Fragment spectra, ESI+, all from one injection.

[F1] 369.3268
above 30% of base peak: 369.325 [C25H41N2+ (precursor)],284.236 [C20H30N+ (C5H11N lost)]. 5-30%: 312.270 [C22H34N+ (C3H7N lost)],255.210 [C19H27+ (C6H14N2 lost)],171.117 [C13H15+ (C12H26N2 lost)]. below 5%: 183.118 [C14H15+ (C11H26N2 lost)],327.083,199.150,301.133.
Result: C25H41N2+; most likely C25H40N2 as [M+H]+. No structure assigned. Confidence 0.88. RT = 1.4 min

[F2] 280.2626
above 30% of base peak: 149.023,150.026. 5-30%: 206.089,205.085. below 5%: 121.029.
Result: Tentative composition C18H34NO+. This ion alone may not settle the call. Some main peaks are unassigned, so the spectrum may be mixed. RT = 1.4 min

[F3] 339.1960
above 30% of base peak: 339.195 [C22H27O3+ (precursor)]. 5-30%: 149.060 [C9H9O2+ (C13H18O lost)],121.029 [C7H5O2+],321.187 [C22H25O2+ (H2O lost)],321.276,267.136,256.963,149.094. below 5%: 161.095,189.128 [C13H17O+ (C9H10O2 lost)],217.123 [C14H17O2+ (C8H10O lost)],239.109,121.066 [C8H9O+],211.074 [C14H11O2+ (C8H16O lost)],59.063,249.086,147.080 [C10H11O+ (C12H16O2 lost)],219.015.
Result: Composition C22H27O3+; not identified further. This scan alone may not settle the call. Confidence 0.95. RT = 1.4 min

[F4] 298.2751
above 30% of base peak: 280.265 [C18H34NO+ (H2O lost)],298.276 [C18H36NO2+ (precursor)]. 5-30%: 281.247 [C18H33O2+ (NH3 lost)],262.254 [C18H32N+ (2 H2O lost)],256.962,149.024,151.029,250.253 [C17H32N+ (CH4O2 lost)]. below 5%: 150.025,245.224,263.233.
Result: Tentative composition C18H36NO2+. This scan alone may not settle the call. Confidence 0.83. RT = 1.4 min

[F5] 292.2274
above 30% of base peak: 275.201 [C18H27O2+ (NH3 lost)],135.117 [C10H15+ (C8H15NO2 lost)],292.225 [C18H30NO2+ (precursor)],153.126,257.188,107.086 [C8H11+ (C10H19NO2 lost)]. 5-30%: 201.121,124.112 [C8H14N+ (C10H16O2 lost)],93.073,147.083,95.089,209.147,275.101,159.083,107.052,275.225,275.259,274.209.
Result: C18H30NO2+; most likely C18H29NO2 as [M+H]+. No structure assigned. This scan alone may not settle the call. Confidence 0.71. RT = 1.4 min

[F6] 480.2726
above 30% of base peak: 339.254 [C20H35O4+ (C2H8NO4P lost)],480.273 [C22H43NO8P+ (precursor)].
Result: Tentative composition C22H43NO8P+. This scan alone may not settle the call. Confidence 0.90. RT = 1.3 min

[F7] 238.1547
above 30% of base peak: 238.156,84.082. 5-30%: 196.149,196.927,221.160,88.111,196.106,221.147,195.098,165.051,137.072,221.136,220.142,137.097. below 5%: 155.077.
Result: Tentative composition C12H20N3O2+. This ion alone may not settle the call. RT = 1.5 min

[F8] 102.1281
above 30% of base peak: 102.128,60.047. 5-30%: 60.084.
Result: Tentative composition C6H16N+. RT = 1.4 min

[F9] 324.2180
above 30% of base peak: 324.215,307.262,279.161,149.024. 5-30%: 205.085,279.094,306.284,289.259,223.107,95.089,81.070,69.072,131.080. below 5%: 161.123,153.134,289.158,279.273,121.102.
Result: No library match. No confident formula. Losses from the precursor: C2H7N to 279.161. Low-mass fragments fit 121.102 C9H13+, 81.070 C6H9+. RT = 1.5 min

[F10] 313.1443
above 30% of base peak: 313.144 [C19H21O4+ (precursor)],149.023 [C8H5O3+ (C11H16O lost)],91.055 [C7H7+]. 5-30%: 149.060 [C9H9O2+ (C10H12O2 lost)],205.086 [C12H13O3+ (C7H8O lost)],121.028 [C7H5O2+ (C12H16O2 lost)]. below 5%: 295.276,239.068,191.074.
Result: Tentatively Benzyl butyl phthalate, CCCCOC(=O)c1ccccc1C(=O)OCc1ccccc1 or a related isomer (C19H20O4, [M+H]+). Confidence 0.69. RT = 1.5 min.
Ranked candidates for C19H20O4 [M+H]+: Benzyl butyl phthalate, CCCCOC(=O)c1ccccc1C(=O)OCc1ccccc1 69% | not listed 31%

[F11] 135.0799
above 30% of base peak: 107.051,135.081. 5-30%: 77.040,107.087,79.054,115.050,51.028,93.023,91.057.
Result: Tentative composition C9H11O+. May be an in-source fragment. Some main peaks are unassigned, so the spectrum may be mixed. RT = 1.3 min

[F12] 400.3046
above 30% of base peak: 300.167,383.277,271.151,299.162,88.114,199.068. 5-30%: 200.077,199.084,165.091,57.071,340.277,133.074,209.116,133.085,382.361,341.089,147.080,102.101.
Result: Tentative composition C22H42NO5+. RT = 1.3 min

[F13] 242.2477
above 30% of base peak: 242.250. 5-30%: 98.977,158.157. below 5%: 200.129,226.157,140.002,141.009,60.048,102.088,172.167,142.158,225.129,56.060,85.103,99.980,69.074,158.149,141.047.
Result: Tentative composition C15H32NO+. This scan alone may not settle the call. RT = 1.3 min

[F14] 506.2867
above 30% of base peak: 365.268 [C22H37O4+ (C2H8NO4P lost)],506.285 [C24H45NO8P+ (precursor)],489.227. 5-30%: 105.070 [C8H9+],249.111,369.170. below 5%: 293.102.
Result: Tentative composition C24H45NO8P+. This ion alone may not settle the call. Confidence 0.51. RT = 1.5 min

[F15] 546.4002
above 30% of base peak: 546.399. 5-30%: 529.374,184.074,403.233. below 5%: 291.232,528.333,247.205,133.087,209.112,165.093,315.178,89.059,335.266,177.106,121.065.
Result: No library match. No confident formula. Losses from the precursor: NH3 to 529.374. Low-mass fragments fit 133.087 C6H13O3+. RT = 1.4 min

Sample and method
Organism or sample type: Mus musculus
Strain: C57BL/6
Time: 24 weeks of age
Treatment: high-fat diet plus streptozotocin
Material: dorsal root ganglia
Data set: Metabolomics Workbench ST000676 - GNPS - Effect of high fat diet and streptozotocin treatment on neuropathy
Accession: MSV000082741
